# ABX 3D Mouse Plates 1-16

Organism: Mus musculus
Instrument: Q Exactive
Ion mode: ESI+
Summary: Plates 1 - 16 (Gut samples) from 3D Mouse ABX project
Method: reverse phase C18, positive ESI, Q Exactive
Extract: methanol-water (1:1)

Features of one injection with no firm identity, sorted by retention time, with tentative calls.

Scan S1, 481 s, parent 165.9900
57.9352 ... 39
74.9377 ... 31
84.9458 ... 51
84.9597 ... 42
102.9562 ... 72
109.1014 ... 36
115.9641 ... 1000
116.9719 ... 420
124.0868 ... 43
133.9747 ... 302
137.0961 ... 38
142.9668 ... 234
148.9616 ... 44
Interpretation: Likely inorganic or metal-containing ion. Confidence 0.80.

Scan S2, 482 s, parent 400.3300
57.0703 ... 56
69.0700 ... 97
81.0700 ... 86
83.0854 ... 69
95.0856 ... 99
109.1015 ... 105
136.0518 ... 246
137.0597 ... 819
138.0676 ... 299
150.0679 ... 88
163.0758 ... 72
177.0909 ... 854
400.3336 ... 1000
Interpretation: Fragments with one fitting formula: 109.1015 C8H13+, 95.0856 C7H11+, 83.0854 C6H11+, 81.0700 C6H9+, 69.0700 C5H9+, 57.0703 C4H9+.

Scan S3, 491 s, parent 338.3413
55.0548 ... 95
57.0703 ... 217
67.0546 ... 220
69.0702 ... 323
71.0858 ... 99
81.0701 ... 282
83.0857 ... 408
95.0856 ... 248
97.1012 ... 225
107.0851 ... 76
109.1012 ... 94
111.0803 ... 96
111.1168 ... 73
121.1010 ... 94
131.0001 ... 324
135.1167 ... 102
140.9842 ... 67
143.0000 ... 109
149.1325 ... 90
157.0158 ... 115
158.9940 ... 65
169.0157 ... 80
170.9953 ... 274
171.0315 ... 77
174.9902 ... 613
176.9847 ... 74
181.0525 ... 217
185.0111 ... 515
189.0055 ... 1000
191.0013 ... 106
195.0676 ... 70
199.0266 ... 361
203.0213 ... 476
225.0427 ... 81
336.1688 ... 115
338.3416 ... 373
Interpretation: Ion formula C22H44NO+; adduct and structure open. Much of the strong signal is not assigned to this ion.

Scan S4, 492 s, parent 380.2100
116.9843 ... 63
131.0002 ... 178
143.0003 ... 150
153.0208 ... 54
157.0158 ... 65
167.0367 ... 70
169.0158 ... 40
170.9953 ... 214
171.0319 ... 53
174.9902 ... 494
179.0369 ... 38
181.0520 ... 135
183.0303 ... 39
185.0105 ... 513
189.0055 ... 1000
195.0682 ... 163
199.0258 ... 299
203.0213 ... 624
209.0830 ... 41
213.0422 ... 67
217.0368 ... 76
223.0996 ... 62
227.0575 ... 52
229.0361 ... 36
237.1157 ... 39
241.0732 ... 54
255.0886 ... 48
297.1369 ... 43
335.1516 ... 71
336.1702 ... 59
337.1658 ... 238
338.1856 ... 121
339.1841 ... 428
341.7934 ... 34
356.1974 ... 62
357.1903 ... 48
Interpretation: Likely metal adduct ion. Confidence 0.87.

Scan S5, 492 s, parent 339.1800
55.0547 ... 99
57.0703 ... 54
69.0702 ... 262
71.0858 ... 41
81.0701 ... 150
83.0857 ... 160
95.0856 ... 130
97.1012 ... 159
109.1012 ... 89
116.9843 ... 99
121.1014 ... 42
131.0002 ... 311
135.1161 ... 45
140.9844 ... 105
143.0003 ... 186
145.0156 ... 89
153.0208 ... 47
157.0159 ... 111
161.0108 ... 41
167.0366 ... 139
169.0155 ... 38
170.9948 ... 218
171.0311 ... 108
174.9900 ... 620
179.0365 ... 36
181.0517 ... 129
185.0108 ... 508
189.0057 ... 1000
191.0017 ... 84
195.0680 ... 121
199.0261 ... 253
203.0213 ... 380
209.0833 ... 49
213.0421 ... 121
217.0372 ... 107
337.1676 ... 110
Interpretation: Tentative composition C18H27O6+. This spectrum alone may not be enough to confirm it. Much of the strong signal is not assigned to this ion.

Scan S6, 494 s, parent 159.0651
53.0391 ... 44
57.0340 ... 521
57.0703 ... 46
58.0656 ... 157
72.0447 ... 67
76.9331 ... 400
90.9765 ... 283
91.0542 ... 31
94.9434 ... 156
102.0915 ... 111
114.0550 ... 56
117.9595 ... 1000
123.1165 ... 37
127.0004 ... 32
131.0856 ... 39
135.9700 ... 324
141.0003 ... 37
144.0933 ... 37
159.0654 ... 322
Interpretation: Tentative composition C7H11O4+. A better scan would help confirm this.

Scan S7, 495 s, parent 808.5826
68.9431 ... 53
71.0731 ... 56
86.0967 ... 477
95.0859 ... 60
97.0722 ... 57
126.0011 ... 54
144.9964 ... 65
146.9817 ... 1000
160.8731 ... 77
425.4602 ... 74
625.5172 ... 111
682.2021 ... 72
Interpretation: C44H84NNaO8P+; most likely C44H84NO8P as [M+Na]+. No structure assigned. Likely class: Glycerophospholipids. Confidence 0.81.
Peaks: m/z 146.9817 C2H5NaO4P+; m/z 95.0859 C7H11+; m/z 86.0967 C5H12N+

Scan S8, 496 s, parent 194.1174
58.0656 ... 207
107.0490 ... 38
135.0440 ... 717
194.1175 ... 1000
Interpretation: Tentatively (4-carboxyphenyl)methyl-trimethylazanium, C[N+](C)(C)Cc1ccc(C(=O)O)cc1 (C11H16NO2, [M]+). Confidence 0.58.
Structure candidates for C11H16NO2 [M]+, most likely first: (4-carboxyphenyl)methyl-trimethylazanium, C[N+](C)(C)Cc1ccc(C(=O)O)cc1 0.58; (3-carboxyphenyl)methyl-trimethylazanium, C[N+](C)(C)Cc1cccc(C(=O)O)c1 0.06; other 0.36
Peaks: m/z 194.1175 precursor; m/z 135.0440 C8H7O2+ (C3H9N lost); m/z 107.0490 C7H7O+ (C4H9NO lost); m/z 58.0656 C3H8N+

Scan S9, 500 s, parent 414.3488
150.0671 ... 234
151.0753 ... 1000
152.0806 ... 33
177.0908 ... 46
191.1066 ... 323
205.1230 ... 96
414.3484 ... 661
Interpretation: Ranked ion formulas (unconfirmed): C24H49NO2P+ (86% of fragment height).

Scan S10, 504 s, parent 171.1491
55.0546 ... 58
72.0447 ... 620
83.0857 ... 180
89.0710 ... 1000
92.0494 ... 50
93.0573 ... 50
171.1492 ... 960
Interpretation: C9H19N2O+; most likely C9H18N2O as [M+H]+. No structure assigned. Confidence 0.90.
Structure candidates for C9H18N2O [M+H]+, most likely first: 3-Cyclohexyl-1,1-dimethylurea, CN(C)C(=O)NC1CCCCC1 0.28; other 0.72
Peaks: m/z 171.1492 precursor; m/z 92.0494 C6H6N+ (C3H13NO lost); m/z 89.0710 C3H9N2O+ (C6H10 lost); m/z 83.0857 C6H11+ (C3H8N2O lost); m/z 72.0447 C3H6NO+ (C6H13N lost); m/z 55.0546 C4H7+

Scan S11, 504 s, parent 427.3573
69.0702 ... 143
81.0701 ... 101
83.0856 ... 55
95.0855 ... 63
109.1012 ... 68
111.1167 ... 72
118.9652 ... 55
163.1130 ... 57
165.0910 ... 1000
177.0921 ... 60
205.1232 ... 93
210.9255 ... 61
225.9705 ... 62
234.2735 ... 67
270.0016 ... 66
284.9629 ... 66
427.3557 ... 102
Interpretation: C29H47O2+; most likely C29H46O2 as [M+H]+. No structure assigned. Likely class: Prenol lipids. Confidence 0.83.
Structure candidates for C29H46O2 [M+H]+, most likely first: CC(C)=CCCC(C)=CCCC(C)CCCC1(C)CCc2c(C)c(O)c(C)c(C)c2O1 0.48; other 0.52
Peaks: m/z 427.3557 precursor; m/z 205.1232 C13H17O2+; m/z 165.0910 C10H13O2+; m/z 111.1167 C8H15+; m/z 109.1012 C8H13+; m/z 95.0855 C7H11+; m/z 83.0856 C6H11+; m/z 81.0701 C6H9+; m/z 69.0702 C5H9+

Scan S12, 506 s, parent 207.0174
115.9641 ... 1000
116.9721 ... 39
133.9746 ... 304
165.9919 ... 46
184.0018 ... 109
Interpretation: Likely inorganic or metal-containing ion. Confidence 0.80.

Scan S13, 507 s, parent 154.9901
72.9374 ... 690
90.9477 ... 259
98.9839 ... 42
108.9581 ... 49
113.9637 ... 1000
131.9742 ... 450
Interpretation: Likely inorganic or metal-containing ion. Confidence 0.80.

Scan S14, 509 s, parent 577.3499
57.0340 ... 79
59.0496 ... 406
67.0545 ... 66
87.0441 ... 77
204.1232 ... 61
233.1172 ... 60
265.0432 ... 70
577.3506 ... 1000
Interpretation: Tentative composition C29H54O9P+. This ion alone may not settle the call. Confidence 0.51.
Peaks: m/z 577.3506 precursor; m/z 233.1172 C14H17O3+; m/z 87.0441 C4H7O2+; m/z 67.0545 C5H7+; m/z 59.0496 C3H7O+; m/z 57.0340 C3H5O+

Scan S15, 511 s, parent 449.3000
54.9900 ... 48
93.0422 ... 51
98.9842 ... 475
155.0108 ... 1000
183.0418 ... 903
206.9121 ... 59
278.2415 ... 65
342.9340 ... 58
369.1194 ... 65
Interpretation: Tentative composition C23H46O6P+. A better scan would help confirm this. Confidence 0.55.
Peaks: m/z 183.0418 C5H12O5P+; m/z 155.0108 C3H8O5P+; m/z 98.9842 H4O4P+

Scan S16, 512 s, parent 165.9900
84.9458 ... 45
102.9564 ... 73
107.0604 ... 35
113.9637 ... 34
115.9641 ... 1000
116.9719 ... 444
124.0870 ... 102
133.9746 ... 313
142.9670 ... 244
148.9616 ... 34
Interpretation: Likely inorganic or metal-containing ion. Confidence 0.80.
